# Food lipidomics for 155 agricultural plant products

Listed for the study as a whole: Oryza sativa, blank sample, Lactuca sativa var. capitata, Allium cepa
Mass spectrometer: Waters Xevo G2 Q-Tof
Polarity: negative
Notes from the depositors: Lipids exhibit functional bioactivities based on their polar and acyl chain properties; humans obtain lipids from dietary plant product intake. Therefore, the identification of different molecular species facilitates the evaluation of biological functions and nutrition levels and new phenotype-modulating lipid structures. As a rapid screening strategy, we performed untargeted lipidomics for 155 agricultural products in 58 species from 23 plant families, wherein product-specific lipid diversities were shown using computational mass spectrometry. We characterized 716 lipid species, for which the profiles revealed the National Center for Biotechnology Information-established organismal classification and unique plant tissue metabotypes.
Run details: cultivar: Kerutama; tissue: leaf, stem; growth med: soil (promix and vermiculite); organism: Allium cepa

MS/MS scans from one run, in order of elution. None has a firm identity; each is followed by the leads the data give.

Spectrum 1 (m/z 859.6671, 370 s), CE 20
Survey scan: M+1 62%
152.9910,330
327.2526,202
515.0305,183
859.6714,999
Best ion formula, uncertain: C52H91O9-. A better scan would help confirm this.

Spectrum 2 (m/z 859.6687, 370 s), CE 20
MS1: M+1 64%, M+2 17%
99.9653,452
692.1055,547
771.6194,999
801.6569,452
Best ion formula, uncertain: C52H91O9-. A better scan would help confirm this.

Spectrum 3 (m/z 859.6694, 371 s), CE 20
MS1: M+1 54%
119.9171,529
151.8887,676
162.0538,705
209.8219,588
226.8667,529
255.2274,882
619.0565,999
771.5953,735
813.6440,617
Best ion formula, uncertain: C52H91O9-. A better scan would help confirm this.

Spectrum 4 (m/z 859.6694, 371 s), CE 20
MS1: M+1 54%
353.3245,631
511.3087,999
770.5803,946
Best ion formula, uncertain: C52H91O9-. A better scan would help confirm this.

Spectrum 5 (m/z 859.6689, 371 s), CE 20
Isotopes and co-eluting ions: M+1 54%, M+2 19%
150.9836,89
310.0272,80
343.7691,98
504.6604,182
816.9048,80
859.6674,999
Best ion formula, uncertain: C52H91O9-. A better scan would help confirm this.

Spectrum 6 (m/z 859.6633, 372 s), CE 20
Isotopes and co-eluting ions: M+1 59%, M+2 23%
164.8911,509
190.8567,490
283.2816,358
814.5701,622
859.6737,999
Best ion formula, uncertain: C52H91O9-. A better scan would help confirm this. Some main peaks are unassigned, so the spectrum may be mixed.

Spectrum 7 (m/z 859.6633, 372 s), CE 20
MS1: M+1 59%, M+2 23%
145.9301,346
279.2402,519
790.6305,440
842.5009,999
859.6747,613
Best ion formula, uncertain: C52H91O9-. A better scan would help confirm this. Some main peaks are unassigned, so the spectrum may be mixed.

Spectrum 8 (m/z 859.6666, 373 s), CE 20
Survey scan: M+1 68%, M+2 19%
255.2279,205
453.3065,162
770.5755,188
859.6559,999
Best ion formula, uncertain: C52H91O9-. A better scan would help confirm this.

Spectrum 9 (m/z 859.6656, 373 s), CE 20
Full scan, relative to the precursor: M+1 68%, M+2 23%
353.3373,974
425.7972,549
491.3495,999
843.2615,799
Best ion formula, uncertain: C52H91O9-. A better scan would help confirm this. Some main peaks are unassigned, so the spectrum may be mixed.

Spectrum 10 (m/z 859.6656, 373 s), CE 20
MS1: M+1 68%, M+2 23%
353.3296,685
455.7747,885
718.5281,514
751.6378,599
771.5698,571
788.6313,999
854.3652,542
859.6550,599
Best ion formula, uncertain: C52H91O9-. A better scan would help confirm this. Some main peaks are unassigned, so the spectrum may be mixed.

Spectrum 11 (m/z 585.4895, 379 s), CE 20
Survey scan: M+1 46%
120.0407,28
133.0256,209
162.0291,69
177.0164,181
178.0242,21
247.0920,27
345.2014,40
373.2346,30
473.3452,30
479.4790,163
480.4817,30
480.5053,40
481.4761,30 "C35H61- loss of C3H4O4"
515.3795,33
526.4798,25
541.4174,50
556.5446,24
570.4619,678 "C37H62O4-•"
571.4688,558 "C37H63O4- loss of CH2"
572.4870,42
573.4830,22
585.4909,999 "precursor"
C38H65O4-; most likely C38H66O4 as [M-H]-. No structure assigned. A better scan would help confirm this. Estimated probability 0.71.
Ranked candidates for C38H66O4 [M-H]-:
  octacosyl (E)-3-(4-hydroxy-3-methoxyphenyl)prop-2-enoate, CCCCCCCCCCCCCCCCCCCCCCCCCCCCOC(=O)C=Cc1ccc(O)c(OC)c1 (17%)
  Erythrinasinate A, CCCCCCCCCCCCCCCCCCCCCCCCCCCCOC(=O)C=Cc1ccc(OC)c(O)c1 (6%)
  none of these (77%)

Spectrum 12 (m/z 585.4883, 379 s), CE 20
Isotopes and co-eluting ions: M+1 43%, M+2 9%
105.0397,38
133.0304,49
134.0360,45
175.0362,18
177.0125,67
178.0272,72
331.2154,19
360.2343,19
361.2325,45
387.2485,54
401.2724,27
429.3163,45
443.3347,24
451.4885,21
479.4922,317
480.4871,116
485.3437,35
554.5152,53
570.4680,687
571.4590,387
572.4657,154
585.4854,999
Best ion formula, uncertain: C38H65O4-. A better scan would help confirm this.

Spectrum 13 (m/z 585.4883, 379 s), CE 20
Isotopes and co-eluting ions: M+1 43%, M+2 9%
133.0295,75 "C8H5O2-"
133.0373,72
134.0340,52
149.0241,111 "C8H5O3-"
149.0640,25
177.0183,230 "C9H5O4-"
178.0292,32
179.0432,30
246.1665,33
289.1406,49
317.1764,24
345.1949,39
373.3003,54
443.3301,29
479.4878,289
480.4862,157
481.5286,30
527.4045,39
570.4619,629 "C37H62O4-•"
571.4767,202
572.4650,30
585.4897,999 "precursor"
C38H65O4-; most likely C38H66O4 as [M-H]-. No structure assigned. A better scan would help confirm this. Estimated probability 0.71.
Ranked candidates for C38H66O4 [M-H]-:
  octacosyl (E)-3-(4-hydroxy-3-methoxyphenyl)prop-2-enoate, CCCCCCCCCCCCCCCCCCCCCCCCCCCCOC(=O)C=Cc1ccc(O)c(OC)c1 (17%)
  Erythrinasinate A, CCCCCCCCCCCCCCCCCCCCCCCCCCCCOC(=O)C=Cc1ccc(OC)c(O)c1 (6%)
  none of these (77%)

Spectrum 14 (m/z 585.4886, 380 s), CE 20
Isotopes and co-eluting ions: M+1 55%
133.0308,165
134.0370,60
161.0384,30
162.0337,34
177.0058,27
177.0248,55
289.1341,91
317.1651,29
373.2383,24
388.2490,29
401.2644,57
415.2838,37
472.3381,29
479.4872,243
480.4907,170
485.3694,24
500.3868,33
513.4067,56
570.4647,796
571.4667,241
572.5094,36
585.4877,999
Best ion formula, uncertain: C38H65O4-. A better scan would help confirm this.

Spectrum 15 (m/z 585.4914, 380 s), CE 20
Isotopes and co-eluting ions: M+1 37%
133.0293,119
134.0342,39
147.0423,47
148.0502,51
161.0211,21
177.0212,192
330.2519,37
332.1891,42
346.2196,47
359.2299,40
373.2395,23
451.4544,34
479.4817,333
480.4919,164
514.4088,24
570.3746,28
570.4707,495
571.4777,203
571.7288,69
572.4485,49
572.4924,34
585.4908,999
Best ion formula, uncertain: C38H65O4-. A better scan would help confirm this.

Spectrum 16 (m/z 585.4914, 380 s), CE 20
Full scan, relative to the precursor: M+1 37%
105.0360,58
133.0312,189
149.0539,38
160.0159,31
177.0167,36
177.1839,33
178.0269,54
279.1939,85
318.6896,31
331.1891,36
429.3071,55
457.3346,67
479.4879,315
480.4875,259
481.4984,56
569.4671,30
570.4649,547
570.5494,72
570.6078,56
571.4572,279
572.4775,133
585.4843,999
Best ion formula, uncertain: C38H65O4-. A better scan would help confirm this.

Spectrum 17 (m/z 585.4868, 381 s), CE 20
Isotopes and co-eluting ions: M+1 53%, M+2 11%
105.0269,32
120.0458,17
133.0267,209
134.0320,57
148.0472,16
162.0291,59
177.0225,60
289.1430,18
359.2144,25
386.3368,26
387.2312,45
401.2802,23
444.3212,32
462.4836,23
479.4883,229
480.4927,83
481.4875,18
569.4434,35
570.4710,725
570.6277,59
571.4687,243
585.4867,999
Best ion formula, uncertain: C38H65O4-. A better scan would help confirm this.

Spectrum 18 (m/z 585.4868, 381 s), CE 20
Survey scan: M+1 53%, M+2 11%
122.0647,64
133.0307,109
148.0530,54
162.0293,28
177.0158,95
178.0201,62
247.0868,50
261.1164,50
387.2597,40
401.2639,27
440.8607,28
457.3044,63
471.3595,26
479.4855,395
480.4968,49
486.3616,71
527.4122,25
570.4622,734 "C37H62O4-•"
571.4721,281 "C37H63O4- loss of CH2"
572.4713,25
577.8745,90
585.4854,999 "precursor"
C38H65O4-; most likely C38H66O4 as [M-H]-. No structure assigned. A better scan would help confirm this. Estimated probability 0.71.
Ranked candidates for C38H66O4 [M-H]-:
  octacosyl (E)-3-(4-hydroxy-3-methoxyphenyl)prop-2-enoate, CCCCCCCCCCCCCCCCCCCCCCCCCCCCOC(=O)C=Cc1ccc(O)c(OC)c1 (17%)
  Erythrinasinate A, CCCCCCCCCCCCCCCCCCCCCCCCCCCCOC(=O)C=Cc1ccc(OC)c(O)c1 (6%)
  none of these (77%)

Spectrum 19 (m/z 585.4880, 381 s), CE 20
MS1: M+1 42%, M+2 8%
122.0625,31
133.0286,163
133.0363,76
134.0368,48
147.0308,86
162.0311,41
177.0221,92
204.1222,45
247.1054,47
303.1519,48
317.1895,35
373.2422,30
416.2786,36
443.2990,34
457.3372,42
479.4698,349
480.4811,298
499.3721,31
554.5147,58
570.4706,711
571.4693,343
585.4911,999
Best ion formula, uncertain: C38H65O4-.

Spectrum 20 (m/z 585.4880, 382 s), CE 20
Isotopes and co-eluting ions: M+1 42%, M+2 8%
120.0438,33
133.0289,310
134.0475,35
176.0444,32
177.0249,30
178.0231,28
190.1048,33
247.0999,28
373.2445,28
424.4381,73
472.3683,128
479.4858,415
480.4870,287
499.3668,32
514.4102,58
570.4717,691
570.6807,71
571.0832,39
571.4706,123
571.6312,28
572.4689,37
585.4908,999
Best ion formula, uncertain: C38H65O4-.

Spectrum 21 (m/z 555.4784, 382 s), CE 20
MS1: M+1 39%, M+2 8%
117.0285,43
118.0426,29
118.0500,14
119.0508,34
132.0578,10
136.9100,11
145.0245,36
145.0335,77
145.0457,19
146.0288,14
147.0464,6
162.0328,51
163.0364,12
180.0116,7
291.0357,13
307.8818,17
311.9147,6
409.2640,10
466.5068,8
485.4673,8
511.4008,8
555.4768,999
Composition C37H63O3-; not identified further. A better scan would help confirm this.

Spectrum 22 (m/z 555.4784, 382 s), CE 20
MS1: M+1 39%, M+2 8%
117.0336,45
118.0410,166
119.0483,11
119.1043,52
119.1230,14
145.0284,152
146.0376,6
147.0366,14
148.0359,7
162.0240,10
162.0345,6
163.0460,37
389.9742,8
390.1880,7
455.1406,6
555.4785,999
Composition C37H63O3-; not identified further. A better scan would help confirm this.
